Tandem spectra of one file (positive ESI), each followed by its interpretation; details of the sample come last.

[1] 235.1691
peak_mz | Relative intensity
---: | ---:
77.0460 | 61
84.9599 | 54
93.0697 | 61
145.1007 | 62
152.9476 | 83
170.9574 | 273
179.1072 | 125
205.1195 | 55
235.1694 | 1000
Best ion formula, uncertain: C15H23O2+. Retention time: 273 s.

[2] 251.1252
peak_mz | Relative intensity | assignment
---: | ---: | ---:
57.0340 | 68 | C3H5O+ (C9H15NaO3 lost)
59.0497 | 563 | C3H7O+ (C9H13NaO3 lost)
79.0541 | 68 | C6H7+ (C6H13NaO4 lost)
80.9482 | 122 | 
81.0702 | 73 | C6H9+ (C6H11NaO4 lost)
83.0862 | 73 | C6H11+ (C6H9NaO4 lost)
91.0544 | 102 | C7H7+ (C5H13NaO4 lost)
93.0699 | 62 | C7H9+ (C5H11NaO4 lost)
95.0856 | 78 | C7H11+ (C5H9NaO4 lost)
99.0440 | 59 | C5H7O2+ (C7H13NaO2 lost)
105.0338 | 88 | C7H5O+ (C5H15NaO3 lost)
105.0702 | 86 | C8H9+ (C4H11NaO4 lost)
109.1012 | 52 | C8H13+ (C4H7NaO4 lost)
121.1010 | 76 | C9H13+ (C3H7NaO4 lost)
123.0802 | 60 | C8H11O+ (C4H9NaO3 lost)
125.1168 | 62 | 
129.0700 | 247 | C10H9+ (C2H11NaO4 lost)
131.0854 | 77 | C10H11+ (C2H9NaO4 lost)
135.1170 | 113 | C10H15+ (C2H5NaO4 lost)
160.8163 | 56 | 
196.0607 | 142 | 
217.8957 | 70 | 
224.0920 | 263 | 
233.1546 | 86 | 
237.2357 | 75 | 
251.1248 | 1000 | C12H20NaO4+ precursor
C12H20NaO4+; most likely C12H20O4 as [M+Na]+. No structure assigned. Another ion of the same compound would help confirm this. Estimated probability 0.88. Retention time: 262 s.

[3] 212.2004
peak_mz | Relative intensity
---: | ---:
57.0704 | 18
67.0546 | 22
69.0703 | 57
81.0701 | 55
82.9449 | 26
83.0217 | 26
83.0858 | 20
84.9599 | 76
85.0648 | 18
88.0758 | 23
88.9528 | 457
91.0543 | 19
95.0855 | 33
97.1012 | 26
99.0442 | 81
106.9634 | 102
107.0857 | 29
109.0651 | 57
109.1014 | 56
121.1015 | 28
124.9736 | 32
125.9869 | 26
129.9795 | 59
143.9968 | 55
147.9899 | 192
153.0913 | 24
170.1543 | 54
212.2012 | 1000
C13H26NO+; most likely C13H25NO as [M+H]+. No structure assigned. Retention time: 273 s.

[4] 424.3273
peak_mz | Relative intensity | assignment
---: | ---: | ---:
57.0340 | 1000 | C3H5O+
59.0497 | 292 | C3H7O+
81.0701 | 51 | C6H9+
90.9767 | 22 | 
97.0651 | 26 | 
99.0806 | 235 | C6H11O+
101.0963 | 67 | C6H13O+
115.0753 | 153 | C6H11O2+
117.0912 | 72 | C6H13O2+
157.1226 | 422 | C9H17O2+
175.1332 | 21 | 
215.1649 | 27 | 
[M+NH4]+ of C21H42O7; best candidate, uncertain: C=CCOCC(C)OCC(C)OCC(C)OCC(C)OCC(C)OCC(C)O. Class: Organooxygen compounds. Estimated probability 0.61. Retention time: 270 s.
Chance of each structure for C21H42O7 [M+NH4]+: C=CCOCC(C)OCC(C)OCC(C)OCC(C)OCC(C)OCC(C)O: 0.61 | C=CCOC(C)COC(C)COC(C)COC(C)COC(C)COC(C)CO (in silico): 0.03 | none of these: 0.36

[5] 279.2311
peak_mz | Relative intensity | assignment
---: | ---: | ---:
57.0704 | 332 | C4H9+
67.0547 | 338 | C5H7+
69.0702 | 95 | C5H9+
80.9481 | 60 | 
81.0701 | 492 | C6H9+ (C12H22O2 lost)
83.0858 | 151 | C6H11+ (C12H20O2 lost)
85.1015 | 189 | C6H13+ (C12H18O2 lost)
90.9765 | 50 | 
93.0700 | 154 | C7H9+ (C11H22O2 lost)
95.0856 | 464 | C7H11+ (C11H20O2 lost)
97.0654 | 49 | C6H9O+ (C12H22O lost)
105.0698 | 51 | C8H9+ (C10H22O2 lost)
107.0859 | 68 | C8H11+ (C10H20O2 lost)
109.1016 | 387 | C8H13+ (C10H18O2 lost)
113.0964 | 377 | C7H13O+ (C11H18O lost)
121.1010 | 198 | C9H13+ (C9H18O2 lost)
123.1168 | 89 | C9H15+ (C9H16O2 lost)
125.0961 | 51 | C8H13O+ (C10H18O lost)
127.1115 | 81 | C8H15O+ (C10H16O lost)
133.1013 | 177 | C10H13+ (C8H18O2 lost)
135.1170 | 65 | C10H15+ (C8H16O2 lost)
147.1164 | 54 | C11H15+ (C7H16O2 lost)
149.0234 | 1000 | 
149.1334 | 64 | C11H17+ (C7H14O2 lost)
219.0574 | 77 | 
243.2101 | 51 | 
261.2213 | 73 | C18H29O+ (H2O lost)
279.2312 | 518 | C18H31O2+ precursor
Composition C18H31O2+; not identified further. Estimated probability 1.00. Retention time: 264 s.

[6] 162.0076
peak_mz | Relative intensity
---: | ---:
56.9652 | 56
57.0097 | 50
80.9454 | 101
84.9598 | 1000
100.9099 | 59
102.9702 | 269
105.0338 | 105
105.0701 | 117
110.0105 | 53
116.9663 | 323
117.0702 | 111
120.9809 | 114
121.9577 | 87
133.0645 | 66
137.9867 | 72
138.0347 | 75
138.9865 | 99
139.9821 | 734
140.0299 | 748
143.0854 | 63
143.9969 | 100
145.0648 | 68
Reads as inorganic or metal-containing ion. Estimated probability 0.80. Retention time: 269 s.

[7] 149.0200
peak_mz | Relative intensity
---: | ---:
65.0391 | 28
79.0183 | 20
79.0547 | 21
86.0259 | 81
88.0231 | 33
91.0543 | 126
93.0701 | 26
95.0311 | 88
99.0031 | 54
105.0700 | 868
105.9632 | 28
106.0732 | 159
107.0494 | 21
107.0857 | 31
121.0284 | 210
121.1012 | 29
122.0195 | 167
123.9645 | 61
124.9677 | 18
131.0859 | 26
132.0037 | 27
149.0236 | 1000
Not annotated. Retention time: 263 s.

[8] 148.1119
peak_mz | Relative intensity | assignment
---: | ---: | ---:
64.9277 | 135 | 
83.0130 | 56 | 
105.0700 | 1000 | C8H9+ (C2H5N lost)
105.9538 | 52 | 
106.0734 | 51 | 
121.0284 | 34 | 
123.9645 | 636 | 
124.0149 | 180 | 
124.9680 | 82 | 
142.0258 | 34 | 
148.1121 | 171 | C10H14N+ precursor
Best ion formula, uncertain: C10H14N+. Another ion of the same compound would help confirm this. Estimated probability 0.75. Retention time: 270 s.

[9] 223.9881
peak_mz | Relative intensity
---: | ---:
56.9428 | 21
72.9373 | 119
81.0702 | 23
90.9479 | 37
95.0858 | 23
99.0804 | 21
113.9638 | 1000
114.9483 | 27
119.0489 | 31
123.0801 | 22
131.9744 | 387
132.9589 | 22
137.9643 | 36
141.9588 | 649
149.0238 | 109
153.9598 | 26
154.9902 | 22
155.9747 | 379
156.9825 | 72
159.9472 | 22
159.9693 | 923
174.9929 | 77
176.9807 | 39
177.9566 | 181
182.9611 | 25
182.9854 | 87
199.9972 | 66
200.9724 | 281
Reads as inorganic or metal-containing ion. Estimated probability 0.80. Retention time: 273 s.

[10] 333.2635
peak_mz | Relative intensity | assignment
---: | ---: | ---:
57.0705 | 366 | C4H9+
67.0547 | 403 | C5H7+
69.0703 | 254 | C5H9+
79.0546 | 96 | C6H7+
81.0702 | 699 | C6H9+
85.0651 | 206 | C5H9O+
85.1014 | 254 | C6H13+
93.0700 | 168 | C7H9+
95.0857 | 521 | C7H11+
109.1015 | 444 | C8H13+
113.0961 | 269 | C7H13O+
119.0859 | 109 | C9H11+
121.1012 | 259 | C9H13+
123.1169 | 245 | C9H15+
127.1119 | 253 | C8H15O+
133.1012 | 191 | C10H13+
135.1171 | 294 | C10H15+ (C8H22O5 lost)
137.1327 | 103 | C10H17+ (C8H20O5 lost)
139.1118 | 124 | C9H15O+ (C9H22O4 lost)
147.1171 | 141 | C11H15+ (C7H22O5 lost)
149.1328 | 126 | C11H17+ (C7H20O5 lost)
153.1279 | 157 | C10H17O+ (C8H20O4 lost)
165.1275 | 100 | C11H17O+ (C7H20O4 lost)
169.1227 | 98 | C10H17O2+ (C8H20O3 lost)
183.1385 | 99 | C11H19O2+ (C7H18O3 lost)
187.1336 | 173 | C10H19O3+ (C8H18O2 lost)
261.2213 | 106 | C18H29O+ (H8O4 lost)
279.2318 | 1000 | C18H31O2+ (3 H2O lost)
C18H37O5+; most likely C18H36O5 as [M+H]+. No structure assigned. Estimated probability 0.98. Retention time: 264 s.
Chance of each structure for C18H36O5 [M+H]+: 9,11,12-trihydroxyoctadecanoic acid, CCCCCCC(O)C(O)CC(O)CCCCCCCC(=O)O: 0.09 | 10,11,12-trihydroxyoctadecanoic acid, CCCCCCC(O)C(O)C(O)CCCCCCCCC(=O)O: 0.06 | 9,10,12-trihydroxyoctadecanoic acid, CCCCCCC(O)CC(O)C(O)CCCCCCCC(=O)O: 0.05 | none of these: 0.80

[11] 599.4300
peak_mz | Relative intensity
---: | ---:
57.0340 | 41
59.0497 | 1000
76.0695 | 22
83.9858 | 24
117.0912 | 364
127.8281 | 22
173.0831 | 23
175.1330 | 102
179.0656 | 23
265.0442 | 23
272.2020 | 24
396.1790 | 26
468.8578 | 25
Fragments with one fitting formula: 117.0912 C6H13O2+, 59.0497 C3H7O+. Retention time: 267 s.

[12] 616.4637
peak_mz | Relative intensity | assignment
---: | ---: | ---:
57.0341 | 75 | C3H5O+
59.0497 | 1000 | C3H7O+
99.0806 | 21 | 
115.0755 | 31 | 
117.0911 | 376 | C6H13O2+
175.1332 | 130 | C9H19O3+
233.1750 | 42 | C12H25O4+
Likely PPG (10), CC(O)COC(C)COC(C)COC(C)COC(C)COC(C)COC(C)COC(C)COC(C)COC(C)CO (C30H62O11, [M+NH4]+). Estimated probability 0.81. Retention time: 265 s.
Chance of each structure for C30H62O11 [M+NH4]+: PPG (10), CC(O)COC(C)COC(C)COC(C)COC(C)COC(C)COC(C)COC(C)COC(C)COC(C)CO: 0.81 | CC(O)COC(C)COC(C)COC(C)COC(C)COCC(C)OCC(C)OCC(C)OCC(C)OCC(C)O: 0.06 | none of these: 0.13

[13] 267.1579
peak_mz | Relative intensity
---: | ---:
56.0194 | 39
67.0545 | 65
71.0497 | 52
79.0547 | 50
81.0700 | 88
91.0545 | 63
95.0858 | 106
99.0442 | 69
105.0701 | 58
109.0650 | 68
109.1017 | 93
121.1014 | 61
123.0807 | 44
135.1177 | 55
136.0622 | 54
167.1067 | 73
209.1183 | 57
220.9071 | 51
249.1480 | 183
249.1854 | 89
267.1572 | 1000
Neutral losses: H2O to 249.1480. Fragments with one fitting formula: 136.0622 C5H6N5+, 123.0807 C8H11O+, 121.1014 C9H13+, 109.1017 C8H13+, 109.0650 C7H9O+, 105.0701 C8H9+, 99.0442 C5H7O2+, 95.0858 C7H11+, 91.0545 C7H7+, 81.0700 C6H9+, 79.0547 C6H7+, 71.0497 C4H7O+, 67.0545 C5H7+. Possible markers: 136.0622 (protonated adenine), 91.0545 (benzyl or tropylium). Retention time: 271 s.

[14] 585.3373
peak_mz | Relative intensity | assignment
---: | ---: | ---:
51.9180 | 21 | 
81.0702 | 170 | C6H9+
84.0809 | 95 | C5H10N+
90.1119 | 20 | 
99.0445 | 31 | 
102.0915 | 85 | C5H12NO+
115.0393 | 28 | 
123.1169 | 401 | C9H15+
159.0651 | 271 | C7H11O4+
202.1072 | 130 | C9H16NO4+
216.1234 | 1000 | C10H18NO4+
217.1277 | 27 | 
242.1392 | 30 | 
252.1632 | 27 | 
292.0627 | 23 | 
371.2183 | 168 | C18H31N2O6+
558.5275 | 29 | 
585.3331 | 164 | C29H49N2O10+ precursor
Best ion formula, uncertain: C29H49N2O10+. Estimated probability 0.58. Retention time: 264 s.

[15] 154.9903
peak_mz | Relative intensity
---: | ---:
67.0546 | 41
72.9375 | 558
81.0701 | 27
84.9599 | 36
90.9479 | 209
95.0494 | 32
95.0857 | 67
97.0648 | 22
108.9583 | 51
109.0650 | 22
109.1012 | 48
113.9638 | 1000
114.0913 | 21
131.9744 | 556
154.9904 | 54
Reads as inorganic or metal-containing ion. Estimated probability 0.80. Retention time: 271 s.

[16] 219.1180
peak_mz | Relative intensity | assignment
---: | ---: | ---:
91.0544 | 842 | C7H7+ (C10H8 lost)
99.0439 | 28 | 
127.0711 | 29 | 
141.0463 | 67 | 
141.0697 | 130 | C11H9+ (C6H6 lost)
154.9418 | 132 | 
159.0818 | 27 | 
172.9524 | 459 | 
178.0780 | 50 | 
190.9628 | 222 | 
191.0855 | 293 | C15H11+ (C2H4 lost)
195.9685 | 40 | 
204.0933 | 169 | C16H12+•
219.1176 | 1000 | C17H15+ precursor
Best ion formula, uncertain: C17H15+. Another ion of the same compound would help confirm this. Estimated probability 0.80. Retention time: 271 s.

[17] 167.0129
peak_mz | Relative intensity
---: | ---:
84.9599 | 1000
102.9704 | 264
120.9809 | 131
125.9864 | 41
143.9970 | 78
Reads as inorganic or metal-containing ion. Estimated probability 0.80. Retention time: 265 s.

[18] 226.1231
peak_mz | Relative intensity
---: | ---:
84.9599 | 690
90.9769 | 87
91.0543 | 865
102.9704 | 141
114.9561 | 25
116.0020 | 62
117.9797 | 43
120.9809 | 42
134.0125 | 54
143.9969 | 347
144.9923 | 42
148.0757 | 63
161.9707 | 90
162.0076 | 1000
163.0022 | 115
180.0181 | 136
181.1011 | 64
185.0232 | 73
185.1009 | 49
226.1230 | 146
Best ion formula, uncertain: C15H16NO+. Some main peaks are unassigned, so the spectrum may be mixed. Retention time: 267 s.

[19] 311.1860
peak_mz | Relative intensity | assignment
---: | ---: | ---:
57.0704 | 172 | C4H9+
69.0701 | 22 | 
83.0856 | 21 | 
111.0440 | 21 | 
125.0961 | 60 | C8H13O+ (C9H14O4 lost)
129.0691 | 24 | 
133.0651 | 27 | 
153.0547 | 89 | C8H9O3+ (C9H18O2 lost)
181.0496 | 32 | 
191.1062 | 23 | 
209.1174 | 1000 | C12H17O3+ (C5H10O2 lost)
237.1124 | 717 | C13H17O4+ (C4H10O lost)
237.1363 | 33 | 
255.1239 | 127 | C13H19O5+ (C4H8 lost)
293.1743 | 65 | C17H25O4+ (H2O lost)
311.1840 | 83 | C17H27O5+ precursor
C17H27O5+; most likely C17H26O5 as [M+H]+. No structure assigned. Estimated probability 0.87. Retention time: 274 s.

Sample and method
MS platform: Q Exactive
Run type: blank
Method: C18 positive ESI, Q Exactive
Dataset: Amerindians UrbanizationGradient
Keywords: feces, urine, skin, urban
